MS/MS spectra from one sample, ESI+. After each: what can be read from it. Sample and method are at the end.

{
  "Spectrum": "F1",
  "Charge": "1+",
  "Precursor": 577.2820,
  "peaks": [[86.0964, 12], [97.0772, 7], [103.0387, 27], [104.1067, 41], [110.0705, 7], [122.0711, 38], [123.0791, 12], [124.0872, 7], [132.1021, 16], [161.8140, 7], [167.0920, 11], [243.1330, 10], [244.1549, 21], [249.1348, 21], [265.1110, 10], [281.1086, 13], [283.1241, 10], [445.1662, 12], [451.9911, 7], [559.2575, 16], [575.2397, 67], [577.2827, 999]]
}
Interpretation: By mass alone: 132.1021 C6H14NO2+, 122.0711 C6H8N3+, 110.0705 C5H8N3+, 104.1067 C5H14NO+, 103.0387 C4H7O3+, 86.0964 C5H12N+. Often a marker: 104.1067 (choline), 86.0964 (leucine or isoleucine immonium); isomers are possible. Retention time: 2.7 min.

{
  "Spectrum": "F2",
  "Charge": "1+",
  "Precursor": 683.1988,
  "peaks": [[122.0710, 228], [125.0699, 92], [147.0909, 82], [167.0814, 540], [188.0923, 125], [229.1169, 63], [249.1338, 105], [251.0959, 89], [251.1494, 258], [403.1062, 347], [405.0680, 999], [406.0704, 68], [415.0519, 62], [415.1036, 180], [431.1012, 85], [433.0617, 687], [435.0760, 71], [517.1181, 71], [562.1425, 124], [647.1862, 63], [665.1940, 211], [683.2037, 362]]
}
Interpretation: By mass alone: 167.0814 C8H11N2O2+, 147.0909 C9H11N2+, 122.0710 C6H8N3+. Retention time: 2.5 min.

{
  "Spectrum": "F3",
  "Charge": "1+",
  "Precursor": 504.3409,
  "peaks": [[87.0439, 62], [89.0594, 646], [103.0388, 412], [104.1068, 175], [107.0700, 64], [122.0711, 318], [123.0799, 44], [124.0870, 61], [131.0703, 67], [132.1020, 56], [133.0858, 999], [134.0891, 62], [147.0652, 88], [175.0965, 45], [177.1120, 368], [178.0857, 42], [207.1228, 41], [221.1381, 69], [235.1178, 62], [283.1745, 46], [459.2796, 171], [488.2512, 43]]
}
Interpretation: Ion C22H50NO11+, likely [M+NH4]+ of C22H46O11; structure open. Likely class: Organooxygen compounds. (p = 0.82). Retention time: 3.1 min.
Peaks: 459.2796 C20H43O11+ (C2H7N lost); 283.1745 C12H27O7+; 235.1178 C10H19O6+; 221.1381 C10H21O5+; 207.1228 C9H19O5+; 178.0857 C10H12NO2+; 177.1120 C8H17O4+; 175.0965 C8H15O4+; 147.0652 C6H11O4+; 131.0703 C6H11O3+; 123.0799 C8H11O+; 107.0700 C4H11O3+; 103.0388 C4H7O3+; 89.0594 C4H9O2+; 87.0439 C4H7O2+
Ranked candidates for C22H46O11 [M+NH4]+: 10% CCOCCOCCOCCOCCOCCOCCOCCOCCOCCOCCO; 7% OCCOCCOCCOCCOCCCCOCCOCCOCCOCCOCCO; 83% none of these

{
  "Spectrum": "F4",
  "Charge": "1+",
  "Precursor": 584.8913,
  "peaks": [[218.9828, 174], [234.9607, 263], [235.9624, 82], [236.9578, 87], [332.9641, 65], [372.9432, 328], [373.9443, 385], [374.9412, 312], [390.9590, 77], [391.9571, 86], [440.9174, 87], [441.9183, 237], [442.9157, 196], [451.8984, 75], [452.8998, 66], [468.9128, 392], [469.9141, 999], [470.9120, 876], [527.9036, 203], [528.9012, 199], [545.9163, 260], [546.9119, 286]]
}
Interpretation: Reads as inorganic or metal-containing ion. (p = 0.80). Retention time: 0.7 min.

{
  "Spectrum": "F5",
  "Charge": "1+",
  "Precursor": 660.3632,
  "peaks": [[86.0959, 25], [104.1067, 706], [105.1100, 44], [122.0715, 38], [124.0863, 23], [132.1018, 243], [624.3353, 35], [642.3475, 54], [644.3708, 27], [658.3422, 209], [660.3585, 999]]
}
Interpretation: By mass alone: 132.1018 C6H14NO2+, 104.1067 C5H14NO+. Often a marker: 104.1067 (choline); isomers are possible. Retention time: 3.4 min.

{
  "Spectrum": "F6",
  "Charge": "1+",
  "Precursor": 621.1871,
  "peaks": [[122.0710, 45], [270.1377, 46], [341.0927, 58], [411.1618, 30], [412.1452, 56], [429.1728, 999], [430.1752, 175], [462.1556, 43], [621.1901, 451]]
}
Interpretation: Tentative formulas, best first: C27H33N4O11S+ (91% of fragment height). Retention time: 2.9 min.

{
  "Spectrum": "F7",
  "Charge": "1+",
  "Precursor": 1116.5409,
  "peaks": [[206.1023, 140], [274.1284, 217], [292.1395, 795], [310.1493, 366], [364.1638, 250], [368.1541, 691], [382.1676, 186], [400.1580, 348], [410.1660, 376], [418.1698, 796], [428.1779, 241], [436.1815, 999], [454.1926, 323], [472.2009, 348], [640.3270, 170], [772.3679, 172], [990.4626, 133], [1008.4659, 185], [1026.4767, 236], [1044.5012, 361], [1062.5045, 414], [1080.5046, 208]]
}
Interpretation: Best ion formula, uncertain: C47H78N11O20+. This ion alone may not settle the call. (p = 0.57). Retention time: 3.0 min.
Peaks: 1062.5045 C47H72N11O17+ (3 H2O lost); 1026.4767 C43H68N11O18+ (C4H10O2 lost); 1008.4659 C45H68N8O18+•; 382.1676 C11H24N7O8+

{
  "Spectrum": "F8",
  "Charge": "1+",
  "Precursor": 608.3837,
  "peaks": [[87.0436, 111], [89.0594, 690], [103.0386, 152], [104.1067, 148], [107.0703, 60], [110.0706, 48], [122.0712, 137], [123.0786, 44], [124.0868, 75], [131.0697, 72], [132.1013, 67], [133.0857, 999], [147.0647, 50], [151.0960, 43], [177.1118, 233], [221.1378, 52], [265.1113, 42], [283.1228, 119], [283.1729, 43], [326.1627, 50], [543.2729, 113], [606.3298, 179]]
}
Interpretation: [M+NH4]+ of C26H54O14, probably HO-PEG13-OH, OCCOCCOCCOCCOCCOCCOCCOCCOCCOCCOCCOCCOCCO. Likely class: Organooxygen compounds. (p = 0.83). Retention time: 3.7 min.
Peaks: 221.1378 C10H21O5+ from *CCOCCOCCOCCOCCO; 177.1118 C8H17O4+ from *CCOCCOCCOCCO; 151.0960 C6H15O4+ from *OCCOCCOCCO; 147.0647 C6H11O4+; 131.0697 C6H11O3+; 107.0703 C4H11O3+ from *OCCOCCO; 103.0386 C4H7O3+; 89.0594 C4H9O2+ from *CCOCCO; 87.0436 C4H7O2+
Ranked candidates for C26H54O14 [M+NH4]+: 83% HO-PEG13-OH, OCCOCCOCCOCCOCCOCCOCCOCCOCCOCCOCCOCCOCCO; 17% none of these

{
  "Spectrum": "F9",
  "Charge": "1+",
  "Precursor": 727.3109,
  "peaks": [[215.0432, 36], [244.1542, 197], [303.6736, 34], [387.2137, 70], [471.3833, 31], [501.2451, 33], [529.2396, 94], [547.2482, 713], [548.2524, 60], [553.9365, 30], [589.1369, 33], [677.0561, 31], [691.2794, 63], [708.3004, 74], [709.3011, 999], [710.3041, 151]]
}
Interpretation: Tentative formulas, best first: C28H52N2NaO18+ (65% of fragment height). Mass differences fit H2O to 709.3011, C6H12O6 to 547.2482. Retention time: 2.4 min.

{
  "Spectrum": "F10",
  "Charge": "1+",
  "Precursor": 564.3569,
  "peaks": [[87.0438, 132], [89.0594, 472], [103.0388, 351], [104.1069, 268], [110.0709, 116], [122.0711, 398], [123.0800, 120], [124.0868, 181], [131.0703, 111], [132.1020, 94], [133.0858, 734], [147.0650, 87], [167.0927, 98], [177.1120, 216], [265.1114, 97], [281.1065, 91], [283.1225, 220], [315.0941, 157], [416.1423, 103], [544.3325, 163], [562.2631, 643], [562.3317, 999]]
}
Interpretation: Best ion formula, uncertain: C24H54NO13+. This scan alone may not settle the call. Retention time: 3.4 min.

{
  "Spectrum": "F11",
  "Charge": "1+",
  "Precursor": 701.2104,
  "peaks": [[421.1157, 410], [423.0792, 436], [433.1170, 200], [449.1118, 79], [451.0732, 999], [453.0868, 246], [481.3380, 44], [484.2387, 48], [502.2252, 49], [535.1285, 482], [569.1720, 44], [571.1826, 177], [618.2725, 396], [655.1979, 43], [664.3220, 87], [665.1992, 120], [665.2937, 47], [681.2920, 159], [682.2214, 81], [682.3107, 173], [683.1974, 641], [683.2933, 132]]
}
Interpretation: Tentative formulas, best first: C38H34N2NaO10+ (65% of fragment height). Top candidate: [M+Na]+ of C38H34N2O10. Under C38H34N2NaO10+: assigned ions: 683.1974 C38H32N2NaO9+, 569.1720 C35H25N2O6+, 451.0732 C20H16N2NaO9+, 423.0792 C19H16N2NaO8+. Mass differences fit H2O to 683.1974. Retention time: 2.8 min.

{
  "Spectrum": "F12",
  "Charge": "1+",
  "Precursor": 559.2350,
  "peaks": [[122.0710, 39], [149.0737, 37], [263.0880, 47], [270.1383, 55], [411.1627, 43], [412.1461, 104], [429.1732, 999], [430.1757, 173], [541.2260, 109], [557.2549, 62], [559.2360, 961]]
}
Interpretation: Best ion formula, uncertain: C23H39N6O6S2+. Likely class: Organooxygen compounds. (p = 0.65). Retention time: 0.8 min.
Peaks: 559.2360 C23H39N6O6S2+ precursor; 541.2260 C23H37N6O5S2+ (H2O lost); 429.1732 C17H29N6O3S2+; 412.1461 C17H26N5O3S2+; 270.1383 C11H20N5OS+
Ranked candidates for C23H38N6O6S2 [M+H]+: 14% CC(=C(CCO)SSCCNC(=O)CCNC(=O)C(O)C(C)(C)CO)N(C=O)Cc1cnc(C)nc1N (in silico); 86% none of these

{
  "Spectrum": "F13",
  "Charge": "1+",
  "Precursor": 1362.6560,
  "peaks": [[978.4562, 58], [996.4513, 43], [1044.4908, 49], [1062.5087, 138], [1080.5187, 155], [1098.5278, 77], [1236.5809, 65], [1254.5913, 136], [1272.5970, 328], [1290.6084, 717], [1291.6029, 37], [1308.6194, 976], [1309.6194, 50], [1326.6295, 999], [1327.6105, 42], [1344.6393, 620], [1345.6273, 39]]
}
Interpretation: Mass differences fit H2O to 1344.6393, 2 H2O to 1326.6295, 3 H2O to 1308.6194. Retention time: 3.1 min.

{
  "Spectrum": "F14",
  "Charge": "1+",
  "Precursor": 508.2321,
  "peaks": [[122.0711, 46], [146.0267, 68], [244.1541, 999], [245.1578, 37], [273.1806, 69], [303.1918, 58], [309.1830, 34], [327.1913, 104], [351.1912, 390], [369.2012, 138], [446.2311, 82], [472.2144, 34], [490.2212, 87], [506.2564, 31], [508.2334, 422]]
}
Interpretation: Tentative formulas, best first: C21H38N3O9S+ (85% of fragment height). Retention time: 1.4 min.

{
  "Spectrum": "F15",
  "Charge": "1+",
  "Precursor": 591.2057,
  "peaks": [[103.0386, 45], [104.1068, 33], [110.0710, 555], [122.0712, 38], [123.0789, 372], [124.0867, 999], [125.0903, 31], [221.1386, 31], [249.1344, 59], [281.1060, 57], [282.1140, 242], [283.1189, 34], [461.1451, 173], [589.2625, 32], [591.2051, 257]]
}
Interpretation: By mass alone: 124.0867 C6H10N3+, 110.0710 C5H8N3+. Often a marker: 110.0710 (histidine immonium); isomers are possible. Retention time: 3.0 min.

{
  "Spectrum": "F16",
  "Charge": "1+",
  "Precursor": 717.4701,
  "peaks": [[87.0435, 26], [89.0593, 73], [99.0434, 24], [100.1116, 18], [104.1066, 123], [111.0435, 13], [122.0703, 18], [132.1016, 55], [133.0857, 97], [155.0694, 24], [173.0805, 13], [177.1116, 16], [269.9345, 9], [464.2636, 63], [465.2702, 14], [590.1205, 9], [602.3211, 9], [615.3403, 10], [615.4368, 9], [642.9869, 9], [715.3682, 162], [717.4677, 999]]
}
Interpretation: By mass alone: 132.1016 C6H14NO2+, 122.0703 C6H8N3+, 104.1066 C5H14NO+, 100.1116 C6H14N+, 89.0593 C4H9O2+, 87.0435 C4H7O2+. Often a marker: 104.1066 (choline), 89.0593 (polyethylene glycol unit); isomers are possible. Retention time: 3.8 min.

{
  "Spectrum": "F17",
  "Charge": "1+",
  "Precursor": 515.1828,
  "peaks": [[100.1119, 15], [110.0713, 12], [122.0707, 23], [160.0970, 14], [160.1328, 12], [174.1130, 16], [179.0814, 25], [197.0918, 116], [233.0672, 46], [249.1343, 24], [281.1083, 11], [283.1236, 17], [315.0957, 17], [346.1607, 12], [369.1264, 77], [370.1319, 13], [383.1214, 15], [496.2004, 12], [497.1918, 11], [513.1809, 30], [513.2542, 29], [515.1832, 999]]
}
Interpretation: By mass alone: 174.1130 C8H16NO3+, 160.0970 C7H14NO3+, 122.0707 C6H8N3+, 100.1119 C6H14N+. Retention time: 1.2 min.

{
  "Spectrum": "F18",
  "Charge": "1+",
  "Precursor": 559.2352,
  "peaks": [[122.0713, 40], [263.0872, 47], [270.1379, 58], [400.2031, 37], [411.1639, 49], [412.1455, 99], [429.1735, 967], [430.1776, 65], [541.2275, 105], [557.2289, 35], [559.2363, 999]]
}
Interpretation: Best ion formula, uncertain: C23H39N6O6S2+. Likely class: Organooxygen compounds. (p = 0.65). Retention time: 2.3 min.
Peaks: 541.2275 C23H37N6O5S2+ (H2O lost); 412.1455 C17H26N5O3S2+; 122.0713 C6H8N3+
Ranked candidates for C23H38N6O6S2 [M+H]+: 14% CC(=C(CCO)SSCCNC(=O)CCNC(=O)C(O)C(C)(C)CO)N(C=O)Cc1cnc(C)nc1N (in silico); 86% none of these

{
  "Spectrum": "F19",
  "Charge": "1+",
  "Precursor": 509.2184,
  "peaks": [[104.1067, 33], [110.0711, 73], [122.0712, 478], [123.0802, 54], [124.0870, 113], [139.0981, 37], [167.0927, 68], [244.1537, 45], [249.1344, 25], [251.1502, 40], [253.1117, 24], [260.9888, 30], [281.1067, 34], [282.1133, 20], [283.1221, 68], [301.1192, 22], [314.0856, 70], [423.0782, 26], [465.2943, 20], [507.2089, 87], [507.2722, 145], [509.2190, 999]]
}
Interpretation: By mass alone: 123.0802 C8H11O+, 110.0711 C5H8N3+, 104.1067 C5H14NO+. Often a marker: 110.0711 (histidine immonium); isomers are possible. Retention time: 2.8 min.

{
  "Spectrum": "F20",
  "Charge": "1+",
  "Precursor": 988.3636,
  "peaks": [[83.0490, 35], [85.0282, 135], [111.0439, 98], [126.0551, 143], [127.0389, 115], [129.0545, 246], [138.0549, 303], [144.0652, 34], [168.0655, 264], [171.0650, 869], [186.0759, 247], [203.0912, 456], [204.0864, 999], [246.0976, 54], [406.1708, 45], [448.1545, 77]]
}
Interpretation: By mass alone: 168.0655 C8H10NO3+, 138.0549 C7H8NO2+, 129.0545 C6H9O3+, 127.0389 C6H7O3+, 126.0551 C6H8NO2+, 111.0439 C6H7O2+, 85.0282 C4H5O2+. Retention time: 2.5 min.

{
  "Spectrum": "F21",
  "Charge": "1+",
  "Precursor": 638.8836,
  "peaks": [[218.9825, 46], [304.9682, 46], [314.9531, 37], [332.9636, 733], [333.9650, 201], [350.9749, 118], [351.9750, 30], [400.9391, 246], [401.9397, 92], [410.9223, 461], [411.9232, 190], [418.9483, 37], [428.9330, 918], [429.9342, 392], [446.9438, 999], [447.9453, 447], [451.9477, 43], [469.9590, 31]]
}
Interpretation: Reads as inorganic or metal-containing ion. (p = 0.80). Retention time: 0.6 min.

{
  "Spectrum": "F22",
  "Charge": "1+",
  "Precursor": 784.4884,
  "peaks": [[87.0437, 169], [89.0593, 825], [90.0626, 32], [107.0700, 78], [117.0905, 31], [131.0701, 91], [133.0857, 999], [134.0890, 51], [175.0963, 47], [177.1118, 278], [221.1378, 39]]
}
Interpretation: [M+NH4]+ of C34H70O18, probably HO-PEG17-OH, OCCOCCOCCOCCOCCOCCOCCOCCOCCOCCOCCOCCOCCOCCOCCOCCOCCO. Likely class: Organooxygen compounds. (p = 0.87). Retention time: 4.0 min.
Peaks: 177.1118 C8H17O4+ from *CCOCCOCCOCCO; 175.0963 C8H15O4+; 131.0701 C6H11O3+; 107.0700 C4H11O3+ from *OCCOCCO; 89.0593 C4H9O2+ from *CCOCCO; 87.0437 C4H7O2+
Ranked candidates for C34H70O18 [M+NH4]+: 87% HO-PEG17-OH, OCCOCCOCCOCCOCCOCCOCCOCCOCCOCCOCCOCCOCCOCCOCCOCCOCCO; 13% none of these

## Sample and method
Source: Ostreopsis
Mass spectrometer: LTQ Orbitrap Elite
Method: HCD 25 fragmentation
Material: culture supernatant
Extract: PPL solid phase extraction at pH 8
Project: Non-targted LC-MS/MS of Ostreopsis exometabolome from culture PPL extracts and PLTX standard
Keywords: Ostreopsis, DOM, exometabolome
